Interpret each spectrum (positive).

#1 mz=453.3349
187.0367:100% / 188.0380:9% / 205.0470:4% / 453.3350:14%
Tentative composition C28H46NaO3+. (p = 0.58). tR 10.6 min.
Ranked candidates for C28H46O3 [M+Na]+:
- 11% Cc1c(O)cc2c(c1C=O)OC(C)(CCCC(C)CCCC(C)CCCC(C)C)CC2
- 10% Cc1cc(O)c(C=O)c2c1OC(C)(CCCC(C)CCCC(C)CCCC(C)C)CC2
- 6% CC(=O)c1c(O)ccc2c1OC(C)(CCCC(C)CCCC(C)CCCC(C)C)CC2
- 4% CC(=O)c1cc2c(cc1O)OC(C)(CCCC(C)CCCC(C)CCCC(C)C)CC2
- 69% other

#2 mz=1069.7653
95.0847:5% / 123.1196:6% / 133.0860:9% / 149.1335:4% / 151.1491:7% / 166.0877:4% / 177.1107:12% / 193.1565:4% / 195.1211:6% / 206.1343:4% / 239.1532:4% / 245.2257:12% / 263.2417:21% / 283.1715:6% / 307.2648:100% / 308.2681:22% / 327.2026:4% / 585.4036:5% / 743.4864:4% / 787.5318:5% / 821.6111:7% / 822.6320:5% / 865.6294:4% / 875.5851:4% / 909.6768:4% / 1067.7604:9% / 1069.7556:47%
By mass alone: 151.1491 C11H19+, 133.0860 C6H13O3+. Formula: undetermined. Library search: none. tR 12.5 min.

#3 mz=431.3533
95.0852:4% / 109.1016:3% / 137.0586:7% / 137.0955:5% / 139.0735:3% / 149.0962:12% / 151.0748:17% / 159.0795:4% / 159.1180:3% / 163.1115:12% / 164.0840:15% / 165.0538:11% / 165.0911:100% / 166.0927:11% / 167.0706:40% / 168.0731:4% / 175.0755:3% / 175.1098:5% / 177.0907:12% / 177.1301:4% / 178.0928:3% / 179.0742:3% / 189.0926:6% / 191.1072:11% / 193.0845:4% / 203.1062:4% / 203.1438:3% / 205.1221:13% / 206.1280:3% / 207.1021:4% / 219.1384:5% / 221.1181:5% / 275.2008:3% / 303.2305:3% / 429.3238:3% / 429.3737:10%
Tentative composition C28H47O3+. A better scan would help confirm this. (p = 0.69). tR 10.6 min.
Ranked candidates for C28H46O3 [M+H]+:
- 7% CC1=C(C)C2=C(CCC(C)(CCCC(C)CCCC(C)CCCC(C)C)O2)C(=O)C1=O
- 4% CC(=CCC1=C(O)C(C)=C(C)C(=O)C1=O)CCCC(C)CCCC(C)CCCC(C)C
- 3% Cc1c(O)cc2c(c1C)OC(C)(CCCC(C)CCCC(C)CCCC(C)C)CC2=O
- 86% other

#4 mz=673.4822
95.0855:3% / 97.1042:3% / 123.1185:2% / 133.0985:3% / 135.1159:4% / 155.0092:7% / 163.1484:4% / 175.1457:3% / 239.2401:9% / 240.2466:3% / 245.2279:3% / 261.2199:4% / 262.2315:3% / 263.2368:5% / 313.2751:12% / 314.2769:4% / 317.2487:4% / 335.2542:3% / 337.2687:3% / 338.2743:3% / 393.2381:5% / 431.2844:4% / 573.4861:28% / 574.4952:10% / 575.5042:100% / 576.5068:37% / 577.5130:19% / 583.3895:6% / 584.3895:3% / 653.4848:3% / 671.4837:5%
Mass differences fit H3PO4 to 575.5042. [M+H]+ of C37H69O8P; a weak lead is CCCCCCC=CCCCCCCCC(=O)OCC(COP(=O)(O)OCC)OC(=O)CCCCCCCC=CCCCCCC or something close to it. A better scan would help confirm this. (p = 0.51). tR 10.4 min.
Ranked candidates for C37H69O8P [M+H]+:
- 51% CCCCCCC=CCCCCCCCC(=O)OCC(COP(=O)(O)OCC)OC(=O)CCCCCCCC=CCCCCCC
- 5% CCCCCC=CCCCCCCCC(=O)OCC(COP(=O)(O)OCC)OC(=O)CCCCCCCC=CCCCCCCC
- 4% CCCCCC=CCC=CCCCCCCCC(=O)OC(COC(=O)CCCCCCCCCCCCC)COP(=O)(O)OCC
- 3% CCCC=CCCCCCCCC(=O)OCC(COP(=O)(O)OCC)OC(=O)CCCCCCCC=CCCCCCCCCC
- 37% other

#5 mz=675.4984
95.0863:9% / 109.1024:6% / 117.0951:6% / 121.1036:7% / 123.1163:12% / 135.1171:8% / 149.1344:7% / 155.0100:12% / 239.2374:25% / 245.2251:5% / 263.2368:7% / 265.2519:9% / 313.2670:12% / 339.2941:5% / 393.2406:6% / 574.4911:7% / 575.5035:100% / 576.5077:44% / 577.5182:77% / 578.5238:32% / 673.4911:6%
By mass alone: 135.1171 C10H15+, 95.0863 C7H11+. Formula: undetermined. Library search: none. tR 11.0 min.

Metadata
Source given for the study: food metagenome
Instrument: maXis
Study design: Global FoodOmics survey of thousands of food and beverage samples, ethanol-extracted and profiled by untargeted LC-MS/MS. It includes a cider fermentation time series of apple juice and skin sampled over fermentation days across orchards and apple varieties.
Material: food
Method: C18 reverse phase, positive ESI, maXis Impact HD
Extract: ethanol-water
Data set: GFOP - Food - Plate1-26;28
